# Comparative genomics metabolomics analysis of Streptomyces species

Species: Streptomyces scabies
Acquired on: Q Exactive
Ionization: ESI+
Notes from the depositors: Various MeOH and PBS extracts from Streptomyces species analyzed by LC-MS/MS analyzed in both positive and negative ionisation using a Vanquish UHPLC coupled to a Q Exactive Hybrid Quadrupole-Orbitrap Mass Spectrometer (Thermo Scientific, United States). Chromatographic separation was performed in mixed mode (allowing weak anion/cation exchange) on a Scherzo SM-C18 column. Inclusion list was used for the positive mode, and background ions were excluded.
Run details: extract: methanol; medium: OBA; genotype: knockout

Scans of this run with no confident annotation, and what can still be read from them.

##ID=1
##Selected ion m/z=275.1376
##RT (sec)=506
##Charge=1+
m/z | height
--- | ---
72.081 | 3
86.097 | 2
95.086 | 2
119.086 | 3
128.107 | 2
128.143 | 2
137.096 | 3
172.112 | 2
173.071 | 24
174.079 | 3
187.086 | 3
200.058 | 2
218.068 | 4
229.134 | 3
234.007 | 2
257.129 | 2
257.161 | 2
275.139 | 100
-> Small ions: 172.112 C12H14N+, 137.096 C9H13O+, 128.143 C8H18N+, 128.107 C7H14NO+, 119.086 C9H11+, 95.086 C7H11+, 86.097 C5H12N+.

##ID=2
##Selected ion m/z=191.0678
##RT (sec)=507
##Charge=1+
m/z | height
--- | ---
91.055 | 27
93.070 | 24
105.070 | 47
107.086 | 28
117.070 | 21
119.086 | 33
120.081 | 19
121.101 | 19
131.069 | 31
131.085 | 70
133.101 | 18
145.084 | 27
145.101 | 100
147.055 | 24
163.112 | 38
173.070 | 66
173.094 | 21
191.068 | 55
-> Small ions: 147.055 C8H7N2O+, 119.086 C9H11+, 107.086 C8H11+, 105.070 C8H9+, 93.070 C7H9+, 91.055 C7H7+. Possible markers: 91.055 (benzyl or tropylium).

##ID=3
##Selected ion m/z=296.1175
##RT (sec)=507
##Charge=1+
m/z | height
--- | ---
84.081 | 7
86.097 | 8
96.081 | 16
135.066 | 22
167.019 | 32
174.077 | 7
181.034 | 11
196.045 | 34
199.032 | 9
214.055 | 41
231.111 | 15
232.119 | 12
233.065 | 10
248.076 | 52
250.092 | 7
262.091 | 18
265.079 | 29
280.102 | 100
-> Tentative composition C12H18N5O2S+. This scan alone may not settle the call. Much of the strong signal is not assigned to this ion.

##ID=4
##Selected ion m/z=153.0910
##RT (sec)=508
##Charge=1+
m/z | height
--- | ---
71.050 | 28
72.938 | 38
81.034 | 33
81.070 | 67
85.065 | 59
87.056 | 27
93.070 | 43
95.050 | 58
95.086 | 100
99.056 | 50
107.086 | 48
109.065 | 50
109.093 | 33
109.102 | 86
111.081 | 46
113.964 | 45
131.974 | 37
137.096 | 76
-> Mass differences fit C2H2O to 111.081, CO2 to 109.102, CH2O2 to 107.086, C2H4O2 to 93.070. Small ions: 137.096 C9H13O+, 111.081 C7H11O+, 109.102 C8H13+, 109.065 C7H9O+, 107.086 C8H11+, 99.056 C4H7N2O+, 95.086 C7H11+, 95.050 C6H7O+, 93.070 C7H9+, 87.056 C3H7N2O+, 85.065 C5H9O+, 81.070 C6H9+, 81.034 C5H5O+.

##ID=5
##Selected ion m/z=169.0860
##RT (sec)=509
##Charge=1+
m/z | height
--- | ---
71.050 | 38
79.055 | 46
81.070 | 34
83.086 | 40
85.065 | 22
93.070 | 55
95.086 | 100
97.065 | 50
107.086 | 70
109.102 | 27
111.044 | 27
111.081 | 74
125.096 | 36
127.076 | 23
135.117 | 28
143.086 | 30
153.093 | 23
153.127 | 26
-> Mass differences fit C2H2O to 127.076, CO2 to 125.096, C2H2O3 to 95.086, C3H2O3 to 83.086. Small ions: 127.076 C7H11O2+, 125.096 C8H13O+, 111.081 C7H11O+, 111.044 C6H7O2+, 109.102 C8H13+, 107.086 C8H11+, 97.065 C6H9O+, 95.086 C7H11+, 93.070 C7H9+, 85.065 C5H9O+, 83.086 C6H11+, 81.070 C6H9+, 79.055 C6H7+.

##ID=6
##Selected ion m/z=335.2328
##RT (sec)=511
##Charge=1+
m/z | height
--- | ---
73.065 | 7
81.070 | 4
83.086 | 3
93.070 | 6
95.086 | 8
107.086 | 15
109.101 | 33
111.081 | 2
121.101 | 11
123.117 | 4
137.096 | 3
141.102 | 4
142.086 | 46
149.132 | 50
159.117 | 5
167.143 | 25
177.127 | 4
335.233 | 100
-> Likely formula C19H30N2O3 ([M+H]+, ion C19H31N2O3+). Confidence 0.79.
Assigned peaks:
  73.065 C4H9O+
  81.070 C6H9+
  83.086 C6H11+
  93.070 C7H9+
  95.086 C7H11+
  107.086 C8H11+
  109.101 C8H13+
  121.101 C9H13+
  123.117 C9H15+
  137.096 C9H13O+
  141.102 C7H13N2O+
  142.086 C7H12NO2+
  149.132 C11H17+
  159.117 C12H15+
  167.143 C11H19O+
  177.127 C12H17O+
  335.233 C19H31N2O3+ (precursor)

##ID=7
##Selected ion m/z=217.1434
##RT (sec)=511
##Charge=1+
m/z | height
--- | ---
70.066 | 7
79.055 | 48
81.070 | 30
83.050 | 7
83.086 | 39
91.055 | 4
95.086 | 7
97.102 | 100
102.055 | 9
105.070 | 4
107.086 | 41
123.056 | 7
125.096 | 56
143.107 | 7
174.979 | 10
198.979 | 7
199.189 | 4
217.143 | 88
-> Tentatively the lipid MG 8:0;O (C11H22O5, [M+H-H2O]+). Confidence 0.70.
Assigned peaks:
  79.055 C6H7+
  81.070 C6H9+
  83.050 C5H7O+
  83.086 C6H11+
  91.055 C7H7+
  95.086 C7H11+
  97.102 C7H13+
  105.070 C8H9+
  107.086 C8H11+
  125.096 C8H13O+
  143.107 C8H15O2+
  217.143 C11H21O4+ (precursor)

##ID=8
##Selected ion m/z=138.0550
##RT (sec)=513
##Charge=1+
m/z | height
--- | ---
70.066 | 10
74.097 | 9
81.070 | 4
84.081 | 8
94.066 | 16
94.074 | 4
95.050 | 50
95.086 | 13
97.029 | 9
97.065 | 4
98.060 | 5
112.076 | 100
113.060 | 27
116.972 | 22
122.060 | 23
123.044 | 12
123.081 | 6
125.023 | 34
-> Ion formula C7H8NO2+; adduct and structure open. May be an in-source fragment. Much of the strong signal is not assigned to this ion.

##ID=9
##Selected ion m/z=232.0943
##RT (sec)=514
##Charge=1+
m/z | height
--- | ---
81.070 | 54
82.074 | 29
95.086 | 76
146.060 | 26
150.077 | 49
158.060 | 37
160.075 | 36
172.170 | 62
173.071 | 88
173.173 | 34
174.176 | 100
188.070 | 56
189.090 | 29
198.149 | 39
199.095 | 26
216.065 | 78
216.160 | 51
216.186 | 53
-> Tentative composition C11H15NNaO3+. This ion alone may not settle the call. Much of the strong signal is not assigned to this ion.

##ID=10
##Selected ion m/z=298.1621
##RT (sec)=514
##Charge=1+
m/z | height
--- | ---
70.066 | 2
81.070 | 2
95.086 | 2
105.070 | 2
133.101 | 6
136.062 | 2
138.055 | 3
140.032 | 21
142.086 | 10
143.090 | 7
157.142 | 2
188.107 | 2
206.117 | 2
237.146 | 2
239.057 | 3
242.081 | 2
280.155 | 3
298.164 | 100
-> Tentative composition C13H25NNaO5+. This ion alone may not settle the call. Confidence 0.82.
Assigned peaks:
  70.066 C4H8N+
  81.070 C6H9+
  95.086 C7H11+
  105.070 C8H9+
  133.101 C10H13+
  138.055 C7H8NO2+
  140.032 C4H7NNaO3+
  142.086 C7H12NO2+
  188.107 C12H14NO+
  206.117 C12H16NO2+
  237.146 C12H22NaO3+
  298.164 C13H25NNaO5+ (precursor)

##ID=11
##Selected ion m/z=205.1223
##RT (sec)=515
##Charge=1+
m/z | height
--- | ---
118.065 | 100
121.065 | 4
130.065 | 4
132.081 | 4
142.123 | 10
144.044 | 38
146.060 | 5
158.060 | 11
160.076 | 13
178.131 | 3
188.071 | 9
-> Small ions: 160.076 C10H10NO+, 146.060 C9H8NO+, 142.123 C8H16NO+.

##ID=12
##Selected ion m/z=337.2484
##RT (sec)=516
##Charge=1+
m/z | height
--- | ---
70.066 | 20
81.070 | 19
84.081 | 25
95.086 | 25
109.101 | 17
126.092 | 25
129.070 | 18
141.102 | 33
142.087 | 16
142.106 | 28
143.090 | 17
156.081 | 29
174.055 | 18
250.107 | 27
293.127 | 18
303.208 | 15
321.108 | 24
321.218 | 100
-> Tentative composition C19H33N2O3+. This ion alone may not settle the call. Confidence 0.77.
Assigned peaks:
  70.066 C4H8N+
  81.070 C6H9+
  84.081 C5H10N+
  95.086 C7H11+
  109.101 C8H13+
  126.092 C7H12NO+
  129.070 C10H9+
  141.102 C7H13N2O+
  142.087 C7H12NO2+
  156.081 C11H10N+
  174.055 C10H8NO2+
  303.208 C18H27N2O2+
  321.218 C18H29N2O3+

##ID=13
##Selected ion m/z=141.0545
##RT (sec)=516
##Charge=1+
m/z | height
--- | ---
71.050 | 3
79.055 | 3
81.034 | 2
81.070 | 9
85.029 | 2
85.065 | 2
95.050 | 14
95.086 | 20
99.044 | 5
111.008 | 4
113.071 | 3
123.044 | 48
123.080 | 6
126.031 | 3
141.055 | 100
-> Likely formula C7H8O3 ([M+H]+, ion C7H9O3+). This scan alone may not settle the call. Confidence 0.92.
Assigned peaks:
  71.050 C4H7O+
  79.055 C6H7+
  85.029 C4H5O2+
  85.065 C5H9O+
  95.050 C6H7O+
  99.044 C5H7O2+
  111.008 C5H3O3+
  123.044 C7H7O2+
  141.055 C7H9O3+ (precursor)

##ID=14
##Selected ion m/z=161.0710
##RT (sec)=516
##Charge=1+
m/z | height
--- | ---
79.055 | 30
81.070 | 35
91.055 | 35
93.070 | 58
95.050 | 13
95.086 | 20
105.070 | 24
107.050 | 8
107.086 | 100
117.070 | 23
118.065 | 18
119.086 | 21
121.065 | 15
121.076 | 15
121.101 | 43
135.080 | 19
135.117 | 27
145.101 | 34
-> Tentative composition C9H9N2O+.

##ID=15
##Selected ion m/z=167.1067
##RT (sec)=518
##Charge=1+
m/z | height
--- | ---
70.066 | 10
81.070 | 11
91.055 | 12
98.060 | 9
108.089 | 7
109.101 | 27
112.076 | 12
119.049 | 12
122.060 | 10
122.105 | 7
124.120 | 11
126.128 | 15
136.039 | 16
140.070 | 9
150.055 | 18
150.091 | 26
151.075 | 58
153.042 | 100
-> Likely formula C10H14O2 ([M+H]+, ion C10H15O2+). Much of the strong signal is not assigned to this ion.

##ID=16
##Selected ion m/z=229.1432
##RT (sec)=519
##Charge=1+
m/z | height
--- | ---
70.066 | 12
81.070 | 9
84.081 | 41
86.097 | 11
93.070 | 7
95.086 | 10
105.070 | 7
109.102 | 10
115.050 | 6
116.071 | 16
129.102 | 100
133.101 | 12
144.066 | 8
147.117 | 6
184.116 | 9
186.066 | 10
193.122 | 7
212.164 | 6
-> Small ions: 109.102 C8H13+, 95.086 C7H11+, 93.070 C7H9+, 86.097 C5H12N+, 84.081 C5H10N+, 81.070 C6H9+. Possible markers: 84.081 (lysine or pipecolate immonium).

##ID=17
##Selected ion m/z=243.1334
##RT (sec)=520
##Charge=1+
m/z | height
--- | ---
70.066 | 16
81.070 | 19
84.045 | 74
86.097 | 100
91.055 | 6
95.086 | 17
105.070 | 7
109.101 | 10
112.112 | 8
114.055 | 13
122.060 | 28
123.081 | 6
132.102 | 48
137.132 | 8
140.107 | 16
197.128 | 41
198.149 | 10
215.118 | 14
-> Likely formula C11H18N2O4 ([M+H]+, ion C11H19N2O4+). Confidence 0.73.
Assigned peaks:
  70.066 C4H8N+
  81.070 C6H9+
  84.045 C4H6NO+
  86.097 C5H12N+
  91.055 C7H7+
  95.086 C7H11+
  105.070 C8H9+
  109.101 C8H13+
  112.112 C7H14N+
  114.055 C5H8NO2+
  122.060 C7H8NO+
  123.081 C8H11O+
  132.102 C6H14NO2+
  137.132 C10H17+
  140.107 C8H14NO+
  197.128 C10H17N2O2+

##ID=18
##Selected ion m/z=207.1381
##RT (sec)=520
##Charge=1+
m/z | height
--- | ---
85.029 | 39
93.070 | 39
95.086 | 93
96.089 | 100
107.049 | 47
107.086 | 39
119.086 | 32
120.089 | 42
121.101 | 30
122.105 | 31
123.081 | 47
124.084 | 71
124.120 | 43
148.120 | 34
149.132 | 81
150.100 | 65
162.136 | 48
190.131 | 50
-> Likely formula C13H18O2 ([M+H]+, ion C13H19O2+). Much of the strong signal is not assigned to this ion.

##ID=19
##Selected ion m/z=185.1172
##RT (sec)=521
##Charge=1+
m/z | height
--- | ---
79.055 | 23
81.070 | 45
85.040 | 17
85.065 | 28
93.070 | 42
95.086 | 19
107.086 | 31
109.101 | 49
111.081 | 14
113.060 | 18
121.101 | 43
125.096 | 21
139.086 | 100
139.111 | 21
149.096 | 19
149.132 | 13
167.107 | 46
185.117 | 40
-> Likely formula C10H16O3 ([M+H]+, ion C10H17O3+). Confidence 0.84.
Assigned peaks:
  79.055 C6H7+
  81.070 C6H9+
  85.065 C5H9O+
  93.070 C7H9+
  95.086 C7H11+
  107.086 C8H11+
  109.101 C8H13+
  111.081 C7H11O+
  113.060 C6H9O2+
  121.101 C9H13+
  125.096 C8H13O+
  139.111 C9H15O+
  149.096 C10H13O+
  167.107 C10H15O2+
  185.117 C10H17O3+ (precursor)

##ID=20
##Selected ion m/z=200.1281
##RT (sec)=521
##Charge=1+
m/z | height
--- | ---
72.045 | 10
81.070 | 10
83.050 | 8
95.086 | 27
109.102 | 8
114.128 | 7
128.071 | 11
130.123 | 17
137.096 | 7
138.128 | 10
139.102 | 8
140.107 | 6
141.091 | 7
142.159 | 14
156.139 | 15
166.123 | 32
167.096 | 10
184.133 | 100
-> Ion formula C10H18NO3+; adduct and structure open.

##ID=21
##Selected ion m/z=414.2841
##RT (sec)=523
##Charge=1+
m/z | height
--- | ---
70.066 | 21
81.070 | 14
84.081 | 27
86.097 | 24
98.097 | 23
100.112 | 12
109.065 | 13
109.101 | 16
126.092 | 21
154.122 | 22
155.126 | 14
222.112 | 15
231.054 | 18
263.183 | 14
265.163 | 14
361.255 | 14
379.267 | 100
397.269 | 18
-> Small ions: 126.092 C7H12NO+, 109.101 C8H13+, 109.065 C7H9O+, 100.112 C6H14N+, 98.097 C6H12N+, 86.097 C5H12N+, 84.081 C5H10N+. Possible markers: 86.097 (leucine or isoleucine immonium), 84.081 (lysine or pipecolate immonium).

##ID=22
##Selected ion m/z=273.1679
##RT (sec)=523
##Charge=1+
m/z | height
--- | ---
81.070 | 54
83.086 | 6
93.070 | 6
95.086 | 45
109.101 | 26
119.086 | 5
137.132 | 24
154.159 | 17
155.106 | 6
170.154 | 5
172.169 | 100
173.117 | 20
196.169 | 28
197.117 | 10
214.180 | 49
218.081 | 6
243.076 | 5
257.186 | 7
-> Small ions: 173.117 C9H17O3+, 170.154 C10H20NO+, 155.106 C9H15O2+, 154.159 C10H20N+, 137.132 C10H17+, 119.086 C9H11+, 109.101 C8H13+, 95.086 C7H11+, 93.070 C7H9+, 83.086 C6H11+, 81.070 C6H9+.

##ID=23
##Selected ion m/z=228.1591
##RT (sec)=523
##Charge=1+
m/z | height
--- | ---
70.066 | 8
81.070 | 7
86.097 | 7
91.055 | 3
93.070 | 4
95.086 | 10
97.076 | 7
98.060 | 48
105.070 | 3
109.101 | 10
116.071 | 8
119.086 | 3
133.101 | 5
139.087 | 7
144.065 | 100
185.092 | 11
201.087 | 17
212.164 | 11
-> Tentative composition C12H22NO3+. Confidence 0.86.
Assigned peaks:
  70.066 C4H8N+
  81.070 C6H9+
  86.097 C5H12N+
  95.086 C7H11+
  98.060 C5H8NO+
  109.101 C8H13+
  116.071 C5H10NO2+
  133.101 C10H13+
  144.065 C6H10NO3+

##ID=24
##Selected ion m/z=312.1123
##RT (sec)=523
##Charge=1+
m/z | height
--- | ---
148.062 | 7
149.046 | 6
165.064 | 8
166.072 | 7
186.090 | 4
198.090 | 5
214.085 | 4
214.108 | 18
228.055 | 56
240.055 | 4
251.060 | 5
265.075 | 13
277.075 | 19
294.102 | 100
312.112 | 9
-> Likely formula C12H17N5O3S ([M+H]+, ion C12H18N5O3S+). Confidence 0.79.
Assigned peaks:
  148.062 C6H6N5+
  149.046 C6H5N4O+
  166.072 C6H8N5O+
  214.108 C11H12N5+
  228.055 C7H10N5O2S+
  240.055 C8H10N5O2S+
  251.060 C10H11N4O2S+
  265.075 C11H13N4O2S+
  277.075 C12H13N4O2S+
  294.102 C12H16N5O2S+
  312.112 C12H18N5O3S+ (precursor)

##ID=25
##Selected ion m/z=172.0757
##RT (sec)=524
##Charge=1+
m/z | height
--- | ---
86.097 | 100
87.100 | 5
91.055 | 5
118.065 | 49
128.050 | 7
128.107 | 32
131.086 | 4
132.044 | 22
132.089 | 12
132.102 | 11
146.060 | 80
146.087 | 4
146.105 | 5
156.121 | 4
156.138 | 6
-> Tentative composition C11H10NO+. Much of the strong signal is not assigned to this ion.
